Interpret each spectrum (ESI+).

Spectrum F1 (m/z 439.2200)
- over 60%: 136.0758 [C8H10NO+] 173.1287 [C8H17N2O2+]
- 25 to 60%: 101.0711 [C4H9N2O+] 102.0550 [C4H8NO2+] 239.1030 [C11H15N2O4+] 129.0659 [C5H9N2O2+] 84.0446 [C4H6NO+] 86.0966 [C5H12N+] 129.1026 70.0655 [C4H8N+]
Result: C20H31N4O7+; most likely C20H30N4O7 as [M+H]+. No structure assigned. A better scan would help confirm this. Retention time: 0.7 min.
Structure candidates for C20H30N4O7 [M+H]+, most likely first: 0.11 CC(C)CC(N)C(=O)NC(CO)C(=O)NC(Cc1ccc(O)cc1)C(=O)NCC(=O)O (in silico); 0.89 other

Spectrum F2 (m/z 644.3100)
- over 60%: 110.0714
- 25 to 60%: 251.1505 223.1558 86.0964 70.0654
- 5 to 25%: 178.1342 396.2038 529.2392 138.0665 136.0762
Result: Fragments with one fitting formula: 138.0665 C6H8N3O+, 136.0762 C8H10NO+, 110.0714 C5H8N3+, 86.0964 C5H12N+, 70.0654 C4H8N+. Often a marker: 110.0714 (histidine immonium), 86.0964 (leucine or isoleucine immonium), 70.0654 (proline immonium); isomers are possible. Retention time: 2.1 min.

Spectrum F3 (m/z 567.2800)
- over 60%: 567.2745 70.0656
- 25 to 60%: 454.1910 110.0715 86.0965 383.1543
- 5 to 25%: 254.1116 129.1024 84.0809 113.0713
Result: Fragments with one fitting formula: 113.0713 C5H9N2O+, 110.0715 C5H8N3+, 86.0965 C5H12N+, 84.0809 C5H10N+, 70.0656 C4H8N+. Often a marker: 110.0715 (histidine immonium), 86.0965 (leucine or isoleucine immonium), 84.0809 (lysine or pipecolate immonium); isomers are possible. Retention time: 2.2 min.

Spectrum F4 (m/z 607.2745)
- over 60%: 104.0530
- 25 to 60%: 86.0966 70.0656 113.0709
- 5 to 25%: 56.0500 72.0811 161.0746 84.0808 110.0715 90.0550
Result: Fragments with one fitting formula: 113.0709 C5H9N2O+, 110.0715 C5H8N3+, 90.0550 C3H8NO2+, 86.0966 C5H12N+, 84.0808 C5H10N+, 72.0811 C4H10N+, 70.0656 C4H8N+, 56.0500 C3H6N+. Often a marker: 110.0715 (histidine immonium), 86.0966 (leucine or isoleucine immonium), 84.0808 (lysine or pipecolate immonium); isomers are possible. Retention time: 2.3 min.

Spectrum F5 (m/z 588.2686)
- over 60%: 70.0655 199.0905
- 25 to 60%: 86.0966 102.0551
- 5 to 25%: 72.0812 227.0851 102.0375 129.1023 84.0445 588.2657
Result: Fragments with one fitting formula: 102.0551 C4H8NO2+, 86.0966 C5H12N+, 84.0445 C4H6NO+, 72.0812 C4H10N+, 70.0655 C4H8N+. Often a marker: 86.0966 (leucine or isoleucine immonium), 84.0445 (glutamate or glutamine fragment), 70.0655 (proline immonium); isomers are possible. Retention time: 2.7 min.

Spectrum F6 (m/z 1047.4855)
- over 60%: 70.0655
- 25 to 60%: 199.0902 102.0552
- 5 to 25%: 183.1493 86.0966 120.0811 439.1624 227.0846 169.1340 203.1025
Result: Fragments with one fitting formula: 169.1340 C9H17N2O+, 120.0811 C8H10N+, 102.0552 C4H8NO2+, 86.0966 C5H12N+, 70.0655 C4H8N+. Often a marker: 120.0811 (phenylalanine immonium), 86.0966 (leucine or isoleucine immonium), 70.0655 (proline immonium); isomers are possible. Retention time: 3.3 min.

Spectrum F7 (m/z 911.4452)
- over 60%: 467.2164
- 5 to 25%: 70.0656 [C4H8N+] 86.0964 [C5H12N+] 468.2194 120.0810 [C8H10N+] 162.0552 [C9H8NO2+]
- up to 5%: 72.0812 [C4H10N+] 84.0810 [C5H10N+] 136.0758 [C8H10NO+]
Result: Best ion formula, uncertain: C48H64N4NaO12+. This ion alone may not settle the call. Retention time: 3.4 min.

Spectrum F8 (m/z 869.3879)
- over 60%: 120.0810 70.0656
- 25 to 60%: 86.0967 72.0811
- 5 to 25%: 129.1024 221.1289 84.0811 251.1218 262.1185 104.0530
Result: Fragments with one fitting formula: 120.0810 C8H10N+, 86.0967 C5H12N+, 84.0811 C5H10N+, 72.0811 C4H10N+, 70.0656 C4H8N+. Often a marker: 120.0810 (phenylalanine immonium), 86.0967 (leucine or isoleucine immonium), 84.0811 (lysine or pipecolate immonium); isomers are possible. Retention time: 3.5 min.

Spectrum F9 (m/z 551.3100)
- over 60%: 86.0966 [C5H12N+] 70.0655 [C4H8N+]
- 25 to 60%: 84.0810 [C5H10N+] 72.0812 [C4H10N+] 129.1024 120.0809 [C8H10N+]
- 5 to 25%: 84.0447 [C4H6NO+] 110.0716 136.0759 [C8H10NO+] 187.1077 [C8H15N2O3+]
Result: Best ion formula, uncertain: C30H44N2NaO6+. This ion alone may not settle the call. Retention time: 3.7 min.

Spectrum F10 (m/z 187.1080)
- over 60%: 70.0655 [C4H8N+]
- 5 to 25%: 187.1082 [precursor]
Result: C8H15N2O3+; most likely C8H14N2O3 as [M+H]+. No structure assigned. A better scan would help confirm this. Retention time: 3.7 min.
Structure candidates for C8H14N2O3 [M+H]+, most likely first: 0.23 Alanyl-proline, CC(N)C(=O)N1CCCC1C(=O)O; 0.05 Methyl prolylglycinate, COC(=O)CNC(=O)C1CCCN1; 0.72 other

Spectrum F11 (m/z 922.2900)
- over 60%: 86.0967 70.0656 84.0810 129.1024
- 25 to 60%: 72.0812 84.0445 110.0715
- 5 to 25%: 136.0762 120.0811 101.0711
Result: Fragments with one fitting formula: 136.0762 C8H10NO+, 120.0811 C8H10N+, 110.0715 C5H8N3+, 101.0711 C4H9N2O+, 86.0967 C5H12N+, 84.0810 C5H10N+, 84.0445 C4H6NO+, 72.0812 C4H10N+, 70.0656 C4H8N+. Often a marker: 136.0762 (tyrosine immonium), 120.0811 (phenylalanine immonium), 110.0715 (histidine immonium); isomers are possible. Retention time: 4.0 min.

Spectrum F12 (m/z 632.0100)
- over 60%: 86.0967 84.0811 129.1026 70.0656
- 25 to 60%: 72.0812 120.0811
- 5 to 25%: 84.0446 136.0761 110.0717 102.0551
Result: Fragments with one fitting formula: 136.0761 C8H10NO+, 120.0811 C8H10N+, 110.0717 C5H8N3+, 102.0551 C4H8NO2+, 86.0967 C5H12N+, 84.0811 C5H10N+, 84.0446 C4H6NO+, 72.0812 C4H10N+, 70.0656 C4H8N+. Often a marker: 136.0761 (tyrosine immonium), 120.0811 (phenylalanine immonium), 110.0717 (histidine immonium); isomers are possible. Retention time: 4.0 min.

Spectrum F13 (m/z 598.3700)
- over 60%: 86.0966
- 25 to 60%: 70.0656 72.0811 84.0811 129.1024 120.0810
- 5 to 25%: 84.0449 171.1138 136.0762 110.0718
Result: Tentative formulas, best first: C30H52N3O9+ (score 0.57, explains 97%). Top candidate: [M+H]+ of C30H51N3O9. Assuming C30H52N3O9+: main product ions: 171.1138 C8H15N2O2+, 136.0762 C8H10NO+, 120.0810 C8H10N+, 110.0718 C5H8N3+, 86.0966 C5H12N+, 84.0811 C5H10N+, 84.0449 C4H6NO+, 72.0811 C4H10N+, 70.0656 C4H8N+. Retention time: 4.0 min.

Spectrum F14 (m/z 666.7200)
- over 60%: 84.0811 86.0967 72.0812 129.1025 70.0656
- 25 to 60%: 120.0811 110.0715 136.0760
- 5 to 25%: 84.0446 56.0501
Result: Fragments with one fitting formula: 136.0760 C8H10NO+, 120.0811 C8H10N+, 110.0715 C5H8N3+, 86.0967 C5H12N+, 84.0811 C5H10N+, 84.0446 C4H6NO+, 72.0812 C4H10N+, 70.0656 C4H8N+, 56.0501 C3H6N+. Often a marker: 136.0760 (tyrosine immonium), 120.0811 (phenylalanine immonium), 110.0715 (histidine immonium); isomers are possible. Retention time: 4.3 min.

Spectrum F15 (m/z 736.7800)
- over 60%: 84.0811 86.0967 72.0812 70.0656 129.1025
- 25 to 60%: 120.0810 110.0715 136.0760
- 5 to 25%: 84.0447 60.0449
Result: Fragments with one fitting formula: 136.0760 C8H10NO+, 120.0810 C8H10N+, 110.0715 C5H8N3+, 86.0967 C5H12N+, 84.0811 C5H10N+, 84.0447 C4H6NO+, 72.0812 C4H10N+, 70.0656 C4H8N+, 60.0449 C2H6NO+. Often a marker: 136.0760 (tyrosine immonium), 120.0810 (phenylalanine immonium), 110.0715 (histidine immonium); isomers are possible. Retention time: 4.3 min.

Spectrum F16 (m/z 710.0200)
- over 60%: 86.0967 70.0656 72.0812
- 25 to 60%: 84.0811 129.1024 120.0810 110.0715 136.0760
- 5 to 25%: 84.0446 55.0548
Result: Fragments with one fitting formula: 136.0760 C8H10NO+, 120.0810 C8H10N+, 110.0715 C5H8N3+, 86.0967 C5H12N+, 84.0811 C5H10N+, 84.0446 C4H6NO+, 72.0812 C4H10N+, 70.0656 C4H8N+, 55.0548 C4H7+. Often a marker: 136.0760 (tyrosine immonium), 120.0810 (phenylalanine immonium), 110.0715 (histidine immonium); isomers are possible. Retention time: 4.6 min.

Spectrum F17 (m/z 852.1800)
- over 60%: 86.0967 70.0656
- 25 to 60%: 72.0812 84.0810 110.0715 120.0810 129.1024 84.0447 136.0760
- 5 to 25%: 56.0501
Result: Fragments with one fitting formula: 136.0760 C8H10NO+, 120.0810 C8H10N+, 110.0715 C5H8N3+, 86.0967 C5H12N+, 84.0810 C5H10N+, 84.0447 C4H6NO+, 72.0812 C4H10N+, 70.0656 C4H8N+, 56.0501 C3H6N+. Often a marker: 136.0760 (tyrosine immonium), 120.0810 (phenylalanine immonium), 110.0715 (histidine immonium); isomers are possible. Retention time: 4.6 min.

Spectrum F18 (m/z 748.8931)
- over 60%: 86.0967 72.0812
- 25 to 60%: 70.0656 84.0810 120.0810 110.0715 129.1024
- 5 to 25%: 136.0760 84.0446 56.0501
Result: Fragments with one fitting formula: 136.0760 C8H10NO+, 120.0810 C8H10N+, 110.0715 C5H8N3+, 86.0967 C5H12N+, 84.0810 C5H10N+, 84.0446 C4H6NO+, 72.0812 C4H10N+, 70.0656 C4H8N+, 56.0501 C3H6N+. Often a marker: 136.0760 (tyrosine immonium), 120.0810 (phenylalanine immonium), 110.0715 (histidine immonium); isomers are possible. Retention time: 4.7 min.

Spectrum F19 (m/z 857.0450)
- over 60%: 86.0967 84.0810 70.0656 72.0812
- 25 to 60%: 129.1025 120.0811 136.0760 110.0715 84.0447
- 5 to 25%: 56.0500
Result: Fragments with one fitting formula: 136.0760 C8H10NO+, 120.0811 C8H10N+, 110.0715 C5H8N3+, 86.0967 C5H12N+, 84.0810 C5H10N+, 84.0447 C4H6NO+, 72.0812 C4H10N+, 70.0656 C4H8N+, 56.0500 C3H6N+. Often a marker: 136.0760 (tyrosine immonium), 120.0811 (phenylalanine immonium), 110.0715 (histidine immonium); isomers are possible. Retention time: 5.1 min.

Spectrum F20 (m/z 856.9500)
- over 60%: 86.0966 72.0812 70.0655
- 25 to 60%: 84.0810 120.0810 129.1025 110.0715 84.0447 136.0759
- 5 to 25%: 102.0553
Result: Fragments with one fitting formula: 136.0759 C8H10NO+, 120.0810 C8H10N+, 110.0715 C5H8N3+, 102.0553 C4H8NO2+, 86.0966 C5H12N+, 84.0810 C5H10N+, 84.0447 C4H6NO+, 72.0812 C4H10N+, 70.0655 C4H8N+. Often a marker: 136.0759 (tyrosine immonium), 120.0810 (phenylalanine immonium), 110.0715 (histidine immonium); isomers are possible. Retention time: 5.1 min.

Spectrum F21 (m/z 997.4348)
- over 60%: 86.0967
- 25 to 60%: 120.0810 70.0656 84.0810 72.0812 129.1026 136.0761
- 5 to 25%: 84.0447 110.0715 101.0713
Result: Fragments with one fitting formula: 136.0761 C8H10NO+, 120.0810 C8H10N+, 110.0715 C5H8N3+, 101.0713 C4H9N2O+, 86.0967 C5H12N+, 84.0810 C5H10N+, 84.0447 C4H6NO+, 72.0812 C4H10N+, 70.0656 C4H8N+. Often a marker: 136.0761 (tyrosine immonium), 120.0810 (phenylalanine immonium), 110.0715 (histidine immonium); isomers are possible. Retention time: 5.4 min.

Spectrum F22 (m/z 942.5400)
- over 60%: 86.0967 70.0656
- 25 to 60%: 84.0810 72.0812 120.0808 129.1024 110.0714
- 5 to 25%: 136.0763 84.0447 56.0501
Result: Fragments with one fitting formula: 136.0763 C8H10NO+, 120.0808 C8H10N+, 110.0714 C5H8N3+, 86.0967 C5H12N+, 84.0810 C5H10N+, 84.0447 C4H6NO+, 72.0812 C4H10N+, 70.0656 C4H8N+, 56.0501 C3H6N+. Often a marker: 136.0763 (tyrosine immonium), 120.0808 (phenylalanine immonium), 110.0714 (histidine immonium); isomers are possible. Retention time: 5.6 min.

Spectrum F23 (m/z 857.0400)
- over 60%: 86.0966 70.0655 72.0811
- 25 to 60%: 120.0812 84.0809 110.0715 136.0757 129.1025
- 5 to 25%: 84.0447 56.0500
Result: Fragments with one fitting formula: 136.0757 C8H10NO+, 120.0812 C8H10N+, 110.0715 C5H8N3+, 86.0966 C5H12N+, 84.0809 C5H10N+, 84.0447 C4H6NO+, 72.0811 C4H10N+, 70.0655 C4H8N+, 56.0500 C3H6N+. Often a marker: 136.0757 (tyrosine immonium), 120.0812 (phenylalanine immonium), 110.0715 (histidine immonium); isomers are possible. Retention time: 6.1 min.

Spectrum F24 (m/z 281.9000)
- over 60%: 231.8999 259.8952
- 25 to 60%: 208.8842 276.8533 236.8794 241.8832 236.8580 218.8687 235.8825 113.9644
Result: Likely inorganic or metal-containing ion. Retention time: 11.9 min.

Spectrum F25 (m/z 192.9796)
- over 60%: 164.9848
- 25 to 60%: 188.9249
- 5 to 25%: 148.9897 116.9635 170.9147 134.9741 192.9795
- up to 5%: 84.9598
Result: Likely inorganic or metal-containing ion. Retention time: 12.5 min.

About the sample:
Organism: Mus musculus
Acquired on: Q Exactive
Study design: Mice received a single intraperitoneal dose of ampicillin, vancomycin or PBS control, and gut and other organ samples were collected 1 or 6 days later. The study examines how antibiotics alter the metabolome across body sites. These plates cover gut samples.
Material: colon
Method: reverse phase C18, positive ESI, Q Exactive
Extract: methanol-water (1:1)
Data set: ABX 3D Mouse Plates 1-16
